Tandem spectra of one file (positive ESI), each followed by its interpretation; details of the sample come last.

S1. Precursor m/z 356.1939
356.1951 100 precursor
272.1447 6
271.1416 36 C14H20N2NaO2+ (loss of C4H7NO)
213.1244 4 C10H17N2O3+
164.1082 5 C10H14NO+
129.1023 5 C6H13N2O+
120.0808 9 C8H10N+
110.0708 4
86.0979 4
70.0670 4
Call: C18H27N3NaO3+; most likely C18H27N3O3 as [M+Na]+. No structure assigned. Another ion of the same compound would help confirm this. (p = 0.77). RT 3.0 min.

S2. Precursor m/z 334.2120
249.1578 9
202.1092 10
173.1285 20 C8H17N2O2+
165.0239 21
164.1068 100 C10H14NO+
129.1027 17 C6H13N2O+
124.0760 44 C7H10NO+
120.0813 30 C8H10N+
86.0985 17
84.0807 13 C5H10N+
Call: C18H28N3O3+; most likely C18H27N3O3 as [M+H]+. No structure assigned. A better scan would help confirm this. (p = 0.84). RT 3.0 min.

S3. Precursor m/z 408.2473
199.1800 45
165.0545 9 C9H9O3+
136.0770 22 C8H10NO+
129.1020 33 C6H13N2O+
120.0812 33 C8H10N+
110.0710 11 C5H8N3+
87.1017 9
86.0974 100 C5H12N+
84.0454 14 C4H6NO+
70.0678 10
Call: [M+H]+ of C21H33N3O5; a weak lead is Leu-Ile-Tyr, CCC(C)C(NC(=O)C(N)CC(C)C)C(=O)NC(Cc1ccc(O)cc1)C(=O)O or something close to it. (p = 0.51). RT 3.1 min.
Structure candidates for C21H33N3O5 [M+H]+, most likely first: Leu-Ile-Tyr, CCC(C)C(NC(=O)C(N)CC(C)C)C(=O)NC(Cc1ccc(O)cc1)C(=O)O, p=0.05; Leu-Leu-Tyr, CC(C)CC(N)C(=O)NC(CC(C)C)C(=O)NC(Cc1ccc(O)cc1)C(=O)O, p=0.05; Ile-Ile-Tyr, CCC(C)C(N)C(=O)NC(C(=O)NC(Cc1ccc(O)cc1)C(=O)O)C(C)CC, p=0.03; Ile-Leu-Tyr, CCC(C)C(N)C(=O)NC(CC(C)C)C(=O)NC(Cc1ccc(O)cc1)C(=O)O, p=0.03; none of these, p=0.84

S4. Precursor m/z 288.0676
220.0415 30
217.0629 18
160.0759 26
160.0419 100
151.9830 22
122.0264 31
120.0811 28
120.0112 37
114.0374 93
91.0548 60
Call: By mass alone: 120.0811 C8H10N+, 91.0548 C7H7+. No confident formula. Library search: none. RT 3.1 min.

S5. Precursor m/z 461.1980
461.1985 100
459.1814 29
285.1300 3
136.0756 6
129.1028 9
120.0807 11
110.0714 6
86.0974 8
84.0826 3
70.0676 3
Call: By mass alone: 129.1028 C6H13N2O+, 120.0807 C8H10N+, 110.0714 C5H8N3+, 86.0974 C5H12N+. No confident formula. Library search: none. RT 3.1 min.

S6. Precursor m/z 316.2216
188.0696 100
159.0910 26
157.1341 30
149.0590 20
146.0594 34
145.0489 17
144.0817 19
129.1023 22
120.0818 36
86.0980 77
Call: By mass alone: 157.1341 C8H17N2O+. No confident formula. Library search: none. RT 3.1 min.

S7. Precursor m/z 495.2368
495.2373 100 precursor
305.1586 36
190.0971 16 C8H10N6+•
175.1181 37
158.0920 19
146.0635 20 C6H12NOS+
136.0754 9 C8H10NO+
121.0835 8
120.0805 99 C8H10N+
104.0535 13 C4H10NS+
Call: C22H35N6O5S+; most likely C22H34N6O5S as [M+H]+. No structure assigned. (p = 0.79). RT 3.1 min.
Structure candidates for C22H34N6O5S [M+H]+, most likely first: CSCCC(NC(C)=O)C(=O)NC(Cc1ccccc1)C(=O)NC(CCCNC(=N)N)C(=O)O (in silico), p=0.12; none of these, p=0.88

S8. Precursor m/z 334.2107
170.0917 9
165.1093 12
164.1062 100
129.1024 8 C6H13N2O+
124.0762 71 C7H10NO+
120.0813 28 C8H10N+
110.0715 16 C5H8N3+
98.0609 14 C5H8NO+
86.0980 13
86.0608 8 C4H8NO+
Call: Tentative composition C18H28N3O3+. A better scan would help confirm this. (p = 0.78). RT 3.1 min.

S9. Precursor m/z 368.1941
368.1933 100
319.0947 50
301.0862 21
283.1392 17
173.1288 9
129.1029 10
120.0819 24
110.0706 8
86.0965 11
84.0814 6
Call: By mass alone: 129.1029 C6H13N2O+, 120.0819 C8H10N+, 86.0965 C5H12N+, 84.0814 C5H10N+. No confident formula. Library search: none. RT 3.2 min.

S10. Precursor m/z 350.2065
325.1146 11
202.1078 46 C9H16NO4+
157.1329 27
145.0488 24
129.1024 35 C6H13N2O+
123.1180 15 C9H15+
121.0849 12
120.0807 100 C8H10N+
86.0975 39 C5H12N+
84.0809 14 C5H10N+
Call: C18H28N3O4+; most likely C18H27N3O4 as [M+H]+. No structure assigned. (p = 0.81). RT 3.2 min.
Structure candidates for C18H27N3O4 [M+H]+, most likely first: Leu-Ala-Phe, CC(C)CC(N)C(=O)NC(C)C(=O)NC(Cc1ccccc1)C(=O)O, p=0.09; Phe-Ala-Ile, CCC(C)C(NC(=O)C(C)NC(=O)C(N)Cc1ccccc1)C(=O)O, p=0.08; Phe-Ile-Ala, CCC(C)C(NC(=O)C(N)Cc1ccccc1)C(=O)NC(C)C(=O)O, p=0.06; Ala-Phe-Leu, CC(C)CC(NC(=O)C(Cc1ccccc1)NC(=O)C(C)N)C(=O)O, p=0.05; Phe-Leu-Ala, CC(C)CC(NC(=O)C(N)Cc1ccccc1)C(=O)NC(C)C(=O)O, p=0.05; none of these, p=0.67

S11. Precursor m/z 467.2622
467.2630 100 precursor
384.2153 3
383.2131 11
382.2106 50 C20H29N3NaO3+ (loss of C4H7NO)
190.1232 3 C12H16NO+
136.0761 4 C8H10NO+
129.1022 8 C6H13N2O+
120.0811 8 C8H10N+
110.0728 5
86.0981 9
Call: C24H36N4NaO4+; most likely C24H36N4O4 as [M+Na]+. No structure assigned. A better scan would help confirm this. (p = 0.71). RT 3.3 min.
Structure candidates for C24H36N4O4 [M+Na]+, most likely first: CC(C)NC(=O)N1CCC(CC(=O)O)C(CCN2CC3CC(C2)c2cccc(=O)n2C3)C1, p=0.09; CCCNC(=O)N(C)CC1Oc2ncc(C3=CCCC3)cc2C(=O)N(C(C)CO)CC1C, p=0.04; none of these, p=0.87

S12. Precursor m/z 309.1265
174.0587 45 C7H12NO2S+ from *CC1NC(C(=O)O)C(C)(C)S1
159.0905 8
146.0643 10 C6H12NOS+
136.0755 13 C8H10NO+ from *NC(=O)Cc1ccccc1
128.0533 100 C6H10NS+
120.0818 12 C8H10N+
100.0404 16 C4H6NO2+
91.0552 18 C7H7+ benzyl/tropylium
87.0297 7
86.0979 8
Call: Likely benzylpenilloic acid, CC1(C)SC(CNC(=O)Cc2ccccc2)NC1C(=O)O (C15H20N2O3S, [M+H]+). Likely class: Carboxylic acids and derivatives. (p = 0.77). RT 3.3 min.
Structure candidates for C15H20N2O3S [M+H]+, most likely first: benzylpenilloic acid, CC1(C)SC(CNC(=O)Cc2ccccc2)NC1C(=O)O, p=0.77; none of these, p=0.23

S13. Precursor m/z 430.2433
235.1091 13
217.0959 10
216.1225 46
202.1071 10
166.0860 12 C9H12NO2+
159.0658 16 C7H11O4+ from *CCOC(=O)CCC(=O)OC
123.1176 15 C9H15+
121.0841 10
120.0813 100 C8H10N+
86.0982 10
Call: Likely COC(=O)CCC(=O)OCCN1C(C)(C)CC(OC(=O)CCC(=O)OC)CC1(C)C (C21H35NO8, [M+H]+). A better scan would help confirm this. (p = 0.73). RT 3.4 min.
Structure candidates for C21H35NO8 [M+H]+, most likely first: COC(=O)CCC(=O)OCCN1C(C)(C)CC(OC(=O)CCC(=O)OC)CC1(C)C, p=0.73; none of these, p=0.27

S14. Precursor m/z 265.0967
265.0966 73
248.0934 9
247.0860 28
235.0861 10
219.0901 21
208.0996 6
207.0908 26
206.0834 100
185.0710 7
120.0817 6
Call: Tentative composition C16H13N2O2+. The call may need more than this one scan. RT 3.4 min.

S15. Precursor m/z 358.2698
245.1857 19 C12H25N2O3+
227.1768 5 C12H23N2O2+
200.1839 6
199.1797 62
132.1018 5 C6H14NO2+
120.0812 5 C8H10N+
87.1015 6
86.0976 100 C5H12N+
Call: C18H36N3O4+; most likely C18H35N3O4 as [M+H]+. No structure assigned. A better scan would help confirm this. (p = 0.92). RT 3.6 min.

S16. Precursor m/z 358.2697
245.1853 15
202.1082 5 C9H16NO4+
199.1804 36 C11H23N2O+
145.0484 5
132.1016 5 C6H14NO2+
129.1018 5 C6H13N2O+
120.0810 14 C8H10N+
110.0715 5 C5H8N3+
87.1020 7
86.0977 100 C5H12N+
Call: C18H36N3O4+; most likely C18H35N3O4 as [M+H]+. No structure assigned. A better scan would help confirm this. (p = 0.92). RT 3.6 min.

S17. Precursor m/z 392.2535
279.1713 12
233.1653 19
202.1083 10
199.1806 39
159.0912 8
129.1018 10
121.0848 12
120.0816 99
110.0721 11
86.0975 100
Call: By mass alone: 120.0816 C8H10N+, 86.0975 C5H12N+. Formula candidates: C21H34N3O4+ (score 0.08, explains 73%). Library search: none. RT 3.6 min.

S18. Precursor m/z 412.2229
410.2443 11
409.2429 14
263.1375 16
240.0899 15 C14H12N2O2+•
219.1491 13 C13H19N2O+
164.0728 10
129.1029 16 C6H13N2O+
121.0824 17
120.0808 100 C8H10N+
86.0966 18 C5H12N+
Call: C23H30N3O4+; most likely C23H29N3O4 as [M+H]+. No structure assigned. (p = 0.77). RT 3.7 min.
Structure candidates for C23H29N3O4 [M+H]+, most likely first: Phe-Val-Phe, CC(C)C(NC(=O)C(N)Cc1ccccc1)C(=O)NC(Cc1ccccc1)C(=O)O, p=0.29; Phe-Phe-Val, CC(C)C(NC(=O)C(Cc1ccccc1)NC(=O)C(N)Cc1ccccc1)C(=O)O, p=0.19; none of these, p=0.52

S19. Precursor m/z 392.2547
279.1705 17 C15H23N2O3+
234.1702 4
233.1653 22 C14H21N2O+
199.1811 25 C11H23N2O+
166.0856 7
121.0856 10
120.0816 100 C8H10N+
86.0982 53
Call: [M+H]+ of C21H33N3O4; a weak lead is Phe-Leu-Ile, CCC(C)C(NC(=O)C(CC(C)C)NC(=O)C(N)Cc1ccccc1)C(=O)O or something close to it. Likely class: Polypeptides. (p = 0.52). RT 3.7 min.

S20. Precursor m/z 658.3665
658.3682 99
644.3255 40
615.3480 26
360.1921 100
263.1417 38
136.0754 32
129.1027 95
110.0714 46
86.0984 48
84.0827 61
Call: By mass alone: 129.1027 C6H13N2O+, 110.0714 C5H8N3+. No confident formula. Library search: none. RT 3.7 min.

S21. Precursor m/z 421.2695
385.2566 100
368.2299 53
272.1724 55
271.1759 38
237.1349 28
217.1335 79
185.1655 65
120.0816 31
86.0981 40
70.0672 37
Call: By mass alone: 120.0816 C8H10N+. No confident formula. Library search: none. RT 3.8 min.

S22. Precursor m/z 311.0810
311.0812 17 precursor
245.1034 11 C12H13N4O2+ (loss of H2O2S)
218.0231 8 C6H8N3O4S+ from *S(=O)(=O)Nc1cc(OC)nc(OC)n1
173.0586 7
156.0772 100 C6H10N3O2+ from *Nc1cc(OC)nc(OC)n1
156.0118 40 C6H6NO2S+ from *S(=O)(=O)c1ccc(N)cc1
155.0689 8
154.0616 11 C6H8N3O2+ from *Nc1cc(OC)nc(OC)n1
108.0453 38 C6H6NO+
92.0508 23 C6H6N+ from *c1ccc(N)cc1
Call: Likely Sulfadimethoxine, COc1cc(NS(=O)(=O)c2ccc(N)cc2)nc(OC)n1 (C12H14N4O4S, [M+H]+). Likely class: Benzene and substituted derivatives. (p = 0.79). RT 3.8 min.
Structure candidates for C12H14N4O4S [M+H]+, most likely first: Sulfadimethoxine, COc1cc(NS(=O)(=O)c2ccc(N)cc2)nc(OC)n1, p=0.79; sulphamoprine, COc1cc(OC)nc(NS(=O)(=O)c2ccc(N)cc2)n1, p=0.09; Sulfadoxine, COc1ncnc(NS(=O)(=O)c2ccc(N)cc2)c1OC, p=0.05; none of these, p=0.07

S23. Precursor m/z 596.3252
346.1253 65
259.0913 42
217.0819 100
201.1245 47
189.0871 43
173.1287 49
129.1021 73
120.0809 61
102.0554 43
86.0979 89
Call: By mass alone: 120.0809 C8H10N+, 102.0554 C4H8NO2+. No confident formula. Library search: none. RT 3.9 min.

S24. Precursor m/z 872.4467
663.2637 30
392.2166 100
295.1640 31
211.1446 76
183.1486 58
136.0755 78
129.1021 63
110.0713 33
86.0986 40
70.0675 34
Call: By mass alone: 110.0713 C5H8N3+. No confident formula. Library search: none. RT 4.3 min.

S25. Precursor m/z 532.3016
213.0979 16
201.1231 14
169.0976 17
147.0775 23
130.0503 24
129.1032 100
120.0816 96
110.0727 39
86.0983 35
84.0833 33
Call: By mass alone: 130.0503 C5H8NO3+, 129.1032 C6H13N2O+, 120.0816 C8H10N+. No confident formula. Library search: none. RT 4.3 min.

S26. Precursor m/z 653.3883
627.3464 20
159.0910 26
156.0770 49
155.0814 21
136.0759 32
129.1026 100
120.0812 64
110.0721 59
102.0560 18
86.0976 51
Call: By mass alone: 156.0770 C6H10N3O2+, 129.1026 C6H13N2O+, 120.0812 C8H10N+, 102.0560 C4H8NO2+. No confident formula. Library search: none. RT 4.3 min.

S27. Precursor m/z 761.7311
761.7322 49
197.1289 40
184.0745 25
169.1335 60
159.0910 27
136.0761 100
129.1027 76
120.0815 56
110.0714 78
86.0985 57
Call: By mass alone: 136.0761 C8H10NO+, 129.1027 C6H13N2O+, 120.0815 C8H10N+, 110.0714 C5H8N3+. No confident formula. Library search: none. RT 4.3 min.

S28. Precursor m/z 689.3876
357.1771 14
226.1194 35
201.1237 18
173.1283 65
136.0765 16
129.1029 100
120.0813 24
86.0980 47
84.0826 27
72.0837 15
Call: By mass alone: 136.0765 C8H10NO+, 129.1029 C6H13N2O+, 120.0813 C8H10N+. No confident formula. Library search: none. RT 4.3 min.

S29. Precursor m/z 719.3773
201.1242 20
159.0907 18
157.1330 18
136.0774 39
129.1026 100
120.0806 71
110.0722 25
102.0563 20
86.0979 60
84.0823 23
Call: By mass alone: 129.1026 C6H13N2O+, 120.0806 C8H10N+. No confident formula. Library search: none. RT 4.3 min.

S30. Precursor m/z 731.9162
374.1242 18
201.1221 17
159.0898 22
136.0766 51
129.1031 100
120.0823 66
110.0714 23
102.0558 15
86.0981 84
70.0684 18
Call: By mass alone: 136.0766 C8H10NO+, 129.1031 C6H13N2O+, 110.0714 C5H8N3+, 102.0558 C4H8NO2+. No confident formula. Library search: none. RT 4.5 min.

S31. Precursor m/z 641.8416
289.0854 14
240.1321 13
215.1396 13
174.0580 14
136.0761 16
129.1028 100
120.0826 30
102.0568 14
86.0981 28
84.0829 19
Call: By mass alone: 136.0761 C8H10NO+, 129.1028 C6H13N2O+. No confident formula. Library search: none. RT 4.6 min.

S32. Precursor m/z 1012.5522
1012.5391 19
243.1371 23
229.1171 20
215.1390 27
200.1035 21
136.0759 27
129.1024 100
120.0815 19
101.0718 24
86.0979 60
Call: By mass alone: 120.0815 C8H10N+, 101.0718 C4H9N2O+. No confident formula. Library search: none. RT 4.9 min.

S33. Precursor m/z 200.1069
200.1070 28 precursor
185.0826 7
176.9811 6
110.0552 4
109.0533 100 C6H7NO+•
108.0449 20 C6H6NO+ (loss of C7H8)
107.0736 12 C7H9N+•
106.0662 18 C7H8N+ (loss of C6H6O)
Call: [M+H]+ of C13H13NO; a weak lead is 3-(4-methylanilino)phenol, Cc1ccc(Nc2cccc(O)c2)cc1 or something close to it. Likely class: Benzene and substituted derivatives. (p = 0.50). RT 5.0 min.

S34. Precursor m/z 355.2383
355.2384 11 precursor
186.1347 13
185.1331 100 C14H17+
159.1178 64 C12H15+
157.1013 30 C12H13+
143.0872 21
131.0856 14 C10H11+
129.0712 28 C10H9+
124.0764 86 C7H10NO+
98.0619 41
Call: Tentative composition C22H31N2O2+. A better scan would help confirm this. (p = 0.81). RT 5.1 min.

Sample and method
Organism listed for the study: Mus musculus
MS platform: impact
Study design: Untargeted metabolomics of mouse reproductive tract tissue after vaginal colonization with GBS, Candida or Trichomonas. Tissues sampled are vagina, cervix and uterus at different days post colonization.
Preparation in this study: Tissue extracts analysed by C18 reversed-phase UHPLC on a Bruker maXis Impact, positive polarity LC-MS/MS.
Method: C18 RP-UHPLC positive maXis Impact
